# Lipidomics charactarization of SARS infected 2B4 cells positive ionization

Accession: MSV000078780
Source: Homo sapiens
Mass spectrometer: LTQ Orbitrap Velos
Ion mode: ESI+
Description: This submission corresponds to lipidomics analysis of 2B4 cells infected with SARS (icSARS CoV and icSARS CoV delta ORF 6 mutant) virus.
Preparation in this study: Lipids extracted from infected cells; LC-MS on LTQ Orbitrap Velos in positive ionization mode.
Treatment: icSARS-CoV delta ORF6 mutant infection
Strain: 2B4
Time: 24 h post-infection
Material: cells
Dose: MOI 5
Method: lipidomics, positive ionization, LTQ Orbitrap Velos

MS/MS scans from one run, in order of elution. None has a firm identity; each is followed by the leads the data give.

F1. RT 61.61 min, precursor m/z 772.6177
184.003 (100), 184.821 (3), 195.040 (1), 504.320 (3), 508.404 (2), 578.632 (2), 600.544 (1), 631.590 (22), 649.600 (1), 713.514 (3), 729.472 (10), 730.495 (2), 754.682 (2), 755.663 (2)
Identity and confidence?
Best ion formula, uncertain: C44H87NO7P+. This scan alone may not settle the call.

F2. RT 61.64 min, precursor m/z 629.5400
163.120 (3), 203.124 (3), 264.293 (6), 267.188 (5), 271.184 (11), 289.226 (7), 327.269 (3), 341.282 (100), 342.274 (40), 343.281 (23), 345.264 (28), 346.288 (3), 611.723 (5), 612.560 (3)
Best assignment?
Ranked ion formulas (unconfirmed): C36H73N2O6+ (score 0.11, explains 57%). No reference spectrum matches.

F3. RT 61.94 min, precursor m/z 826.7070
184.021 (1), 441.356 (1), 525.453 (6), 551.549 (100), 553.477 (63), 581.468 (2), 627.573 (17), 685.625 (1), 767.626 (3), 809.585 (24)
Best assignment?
The ion is C49H96NO8+. This scan alone may not settle the call.

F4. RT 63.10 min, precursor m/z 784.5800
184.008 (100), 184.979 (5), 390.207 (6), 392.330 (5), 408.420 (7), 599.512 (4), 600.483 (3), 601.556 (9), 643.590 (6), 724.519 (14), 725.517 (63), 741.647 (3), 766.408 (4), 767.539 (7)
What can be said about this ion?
Best ion formula, uncertain: C44H83NO8P+. This scan alone may not settle the call.

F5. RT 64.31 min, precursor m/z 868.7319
313.223 (6), 521.465 (48), 547.485 (25, C39H63O+), 549.494 (4), 569.467 (10), 595.491 (5), 597.504 (33, C36H69O6+), 623.532 (26), 625.560 (5), 651.549 (9, C40H75O6+), 783.624 (3), 809.694 (15, C53H93O5+ (C2H5NO lost)), 833.701 (6), 851.731 (100, C55H97NO5+•)
Best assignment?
Best ion formula, uncertain: C55H98NO6+. This scan alone may not settle the call. Confidence 0.80.

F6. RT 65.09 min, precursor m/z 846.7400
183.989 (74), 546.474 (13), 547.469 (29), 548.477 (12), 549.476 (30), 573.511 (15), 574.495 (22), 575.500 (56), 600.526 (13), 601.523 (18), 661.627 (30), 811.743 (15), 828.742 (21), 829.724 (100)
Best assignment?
Best ion formula, uncertain: C53H98NO6+. What was isolated is the M+2 isotope of that ion.

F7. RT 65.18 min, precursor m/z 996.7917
293.186 (2), 311.212 (4), 313.300 (2), 339.256 (6), 369.347 (2), 623.486 (2), 649.559 (25, C40H75NO5+•), 650.661 (1), 651.567 (100, C44H75O3+), 652.254 (3), 653.583 (5, C44H77O3+), 697.543 (18), 961.814 (3), 979.776 (48)
What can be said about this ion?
Best ion formula, uncertain: C65H106NO6+. Confidence 0.64.

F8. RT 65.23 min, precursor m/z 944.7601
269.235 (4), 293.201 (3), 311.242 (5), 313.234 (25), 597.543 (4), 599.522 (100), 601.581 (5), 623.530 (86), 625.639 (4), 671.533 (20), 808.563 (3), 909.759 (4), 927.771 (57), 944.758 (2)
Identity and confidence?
Best ion formula, uncertain: C61H102NO6+. This scan alone may not settle the call.

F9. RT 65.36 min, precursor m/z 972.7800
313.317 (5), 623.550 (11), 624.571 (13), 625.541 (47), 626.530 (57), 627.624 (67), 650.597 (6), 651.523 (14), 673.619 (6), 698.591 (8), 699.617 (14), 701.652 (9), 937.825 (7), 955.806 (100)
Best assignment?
Best ion formula, uncertain: C63H104NO6+. What was isolated is the M+2 isotope of that ion.

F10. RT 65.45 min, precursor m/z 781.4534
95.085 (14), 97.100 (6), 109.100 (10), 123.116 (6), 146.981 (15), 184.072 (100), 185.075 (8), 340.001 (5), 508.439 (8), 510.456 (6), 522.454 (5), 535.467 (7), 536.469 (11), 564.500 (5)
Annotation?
Low-mass fragments fit 123.116 C9H15+, 109.100 C8H13+, 97.100 C7H13+, 95.085 C7H11+. Formula: undetermined. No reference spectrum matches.

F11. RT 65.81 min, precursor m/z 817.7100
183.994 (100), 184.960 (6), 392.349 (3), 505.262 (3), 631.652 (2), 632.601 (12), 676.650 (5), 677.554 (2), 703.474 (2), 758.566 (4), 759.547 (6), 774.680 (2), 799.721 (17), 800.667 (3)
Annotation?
Best ion formula, uncertain: C47H98N2O6P+.

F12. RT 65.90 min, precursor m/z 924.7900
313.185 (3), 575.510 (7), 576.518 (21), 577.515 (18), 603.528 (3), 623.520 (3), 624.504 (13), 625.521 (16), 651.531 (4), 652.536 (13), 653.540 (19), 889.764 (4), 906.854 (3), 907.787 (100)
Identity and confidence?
Best ion formula, uncertain: C59H106NO6+. This scan alone may not settle the call.

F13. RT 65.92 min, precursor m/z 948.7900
599.556 (4), 600.599 (4), 601.565 (32, C44H73+), 602.544 (16), 603.551 (20, C36H75O6+), 625.555 (7), 626.578 (10), 627.622 (10, C40H83O4+), 649.562 (24, C40H75NO5+•), 651.576 (17), 674.670 (3), 675.570 (6), 913.811 (6), 931.809 (100)
Annotation?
Best ion formula, uncertain: C61H106NO6+. Confidence 0.60.

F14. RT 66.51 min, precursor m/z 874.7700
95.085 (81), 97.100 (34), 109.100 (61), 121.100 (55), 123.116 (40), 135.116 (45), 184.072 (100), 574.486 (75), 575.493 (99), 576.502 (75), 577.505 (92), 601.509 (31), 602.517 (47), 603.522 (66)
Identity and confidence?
Low-mass fragments fit 135.116 C10H15+, 123.116 C9H15+, 121.100 C9H13+, 109.100 C8H13+, 97.100 C7H13+, 95.085 C7H11+. Formula: undetermined. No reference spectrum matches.

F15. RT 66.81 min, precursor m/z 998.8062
293.176 (2), 295.176 (2), 311.198 (3), 313.243 (2), 341.333 (5), 369.265 (2), 623.486 (1), 649.556 (1), 651.555 (22, C43H73NO3+•), 653.571 (100, C43H75NO3+•), 655.587 (5), 697.552 (17, C48H73O3+), 963.850 (2), 981.824 (43)
Identity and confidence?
The ion is C65H108NO6+. Class: Glycerolipids. This scan alone may not settle the call. Confidence 0.93.

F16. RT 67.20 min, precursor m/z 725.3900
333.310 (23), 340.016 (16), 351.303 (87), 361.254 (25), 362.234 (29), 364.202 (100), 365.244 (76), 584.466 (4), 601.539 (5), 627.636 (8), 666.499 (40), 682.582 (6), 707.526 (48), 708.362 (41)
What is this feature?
Mass differences fit NH3 to 708.362. Ranked ion formulas (unconfirmed): C35H57N4O12+ (score 0.19, explains 66%). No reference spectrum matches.

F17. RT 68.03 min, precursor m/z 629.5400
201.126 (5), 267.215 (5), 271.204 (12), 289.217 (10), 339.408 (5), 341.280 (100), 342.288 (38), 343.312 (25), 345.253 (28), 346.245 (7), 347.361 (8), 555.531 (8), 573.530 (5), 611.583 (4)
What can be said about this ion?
Ranked ion formulas (unconfirmed): C36H73N2O6+ (score 0.09, explains 45%). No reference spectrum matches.

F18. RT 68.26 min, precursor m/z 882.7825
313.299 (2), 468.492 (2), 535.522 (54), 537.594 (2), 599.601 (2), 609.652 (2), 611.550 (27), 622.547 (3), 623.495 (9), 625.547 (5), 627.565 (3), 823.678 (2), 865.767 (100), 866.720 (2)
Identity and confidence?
Best ion formula, uncertain: C57H104NO5+.

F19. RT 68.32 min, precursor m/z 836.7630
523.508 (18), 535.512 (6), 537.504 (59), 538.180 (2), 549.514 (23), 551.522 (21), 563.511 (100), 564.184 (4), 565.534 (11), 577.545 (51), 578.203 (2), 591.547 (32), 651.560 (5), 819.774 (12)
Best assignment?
Best ion formula, uncertain: C52H102NO6+. This scan alone may not settle the call.

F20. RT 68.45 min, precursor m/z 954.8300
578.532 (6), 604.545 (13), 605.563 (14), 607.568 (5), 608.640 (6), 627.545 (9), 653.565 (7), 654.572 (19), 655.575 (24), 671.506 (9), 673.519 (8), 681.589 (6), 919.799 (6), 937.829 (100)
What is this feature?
Best ion formula, uncertain: C61H110NO6+. What was isolated is the M+2 isotope of that ion.

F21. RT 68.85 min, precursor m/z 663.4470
383.137 (1), 439.200 (17, C26H32O4P+), 495.262 (100, C30H40O4P+ (C12H24 lost)), 551.324 (51, C34H48O4P+ (C8H16 lost)), 607.386 (14, C38H56O4P+ (C4H8 lost)), 663.450 (2, precursor)
Identity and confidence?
[M+H]+ of C42H63O4P; probably Tris(2,4-di-tert-butylphenyl)phosphate, CC(C)(C)c1ccc(OP(=O)(Oc2ccc(C(C)(C)C)cc2C(C)(C)C)Oc2ccc(C(C)(C)C)cc2C(C)(C)C)c(C(C)(C)C)c1 or a near isomer. Class: Organic phosphoric acids and derivatives. Confidence 0.75.
Candidates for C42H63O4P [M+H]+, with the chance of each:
  Tris(2,4-di-tert-butylphenyl)phosphate, CC(C)(C)c1ccc(OP(=O)(Oc2ccc(C(C)(C)C)cc2C(C)(C)C)Oc2ccc(C(C)(C)C)cc2C(C)(C)C)c(C(C)(C)C)c1: 43%
  tris(3,5-ditert-butylphenyl) phosphate, CC(C)(C)c1cc(OP(=O)(Oc2cc(C(C)(C)C)cc(C(C)(C)C)c2)Oc2cc(C(C)(C)C)cc(C(C)(C)C)c2)cc(C(C)(C)C)c1: 4%
  not listed: 53%

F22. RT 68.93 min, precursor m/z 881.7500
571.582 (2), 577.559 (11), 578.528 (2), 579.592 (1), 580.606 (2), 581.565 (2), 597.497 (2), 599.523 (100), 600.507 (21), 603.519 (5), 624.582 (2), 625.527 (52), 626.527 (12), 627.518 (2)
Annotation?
The ion is C55H102NaO6+. This scan alone may not settle the call.

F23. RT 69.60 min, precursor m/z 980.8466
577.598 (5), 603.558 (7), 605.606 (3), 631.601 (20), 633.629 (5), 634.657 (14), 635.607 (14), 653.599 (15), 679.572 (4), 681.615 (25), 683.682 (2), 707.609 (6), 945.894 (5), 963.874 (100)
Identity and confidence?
Best ion formula, uncertain: C63H112NO6+. What was isolated is the M+2 isotope of that ion.

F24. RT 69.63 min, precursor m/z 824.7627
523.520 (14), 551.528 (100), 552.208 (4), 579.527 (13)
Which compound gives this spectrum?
Best ion formula, uncertain: C51H102NO6+.

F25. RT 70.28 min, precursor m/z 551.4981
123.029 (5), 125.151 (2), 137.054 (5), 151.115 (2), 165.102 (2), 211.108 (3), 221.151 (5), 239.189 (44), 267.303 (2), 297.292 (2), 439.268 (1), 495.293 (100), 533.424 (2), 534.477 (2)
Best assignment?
Best ion formula, uncertain: C35H67O4+. This scan alone may not settle the call.

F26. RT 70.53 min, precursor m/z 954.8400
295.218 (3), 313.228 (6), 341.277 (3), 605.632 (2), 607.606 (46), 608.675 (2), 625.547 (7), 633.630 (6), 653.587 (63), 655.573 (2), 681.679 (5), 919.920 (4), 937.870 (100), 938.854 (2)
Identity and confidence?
The ion is C61H112NO6+. This scan alone may not settle the call.

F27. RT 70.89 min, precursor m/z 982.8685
315.197 (2), 605.567 (13), 627.641 (4, C44H83O+), 633.611 (21, C42H81O3+), 653.616 (5, C45H81O2+), 655.593 (12), 659.644 (2), 661.772 (1), 681.618 (23), 683.636 (14), 709.690 (4), 947.885 (5), 965.873 (100, C63H115NO5+•), 966.874 (1)
Annotation?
Best ion formula, uncertain: C63H116NO6+. Confidence 0.60.

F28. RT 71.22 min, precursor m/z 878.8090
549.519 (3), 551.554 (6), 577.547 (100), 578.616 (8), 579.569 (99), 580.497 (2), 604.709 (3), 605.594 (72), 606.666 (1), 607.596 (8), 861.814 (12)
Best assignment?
Best ion formula, uncertain: C55H108NO6+. This scan alone may not settle the call.

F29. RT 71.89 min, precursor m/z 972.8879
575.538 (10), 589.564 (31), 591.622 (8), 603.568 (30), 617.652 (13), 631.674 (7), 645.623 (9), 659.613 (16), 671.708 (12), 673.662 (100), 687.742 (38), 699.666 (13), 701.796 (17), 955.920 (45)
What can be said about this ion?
Best ion formula, uncertain: C62H118NO6+.
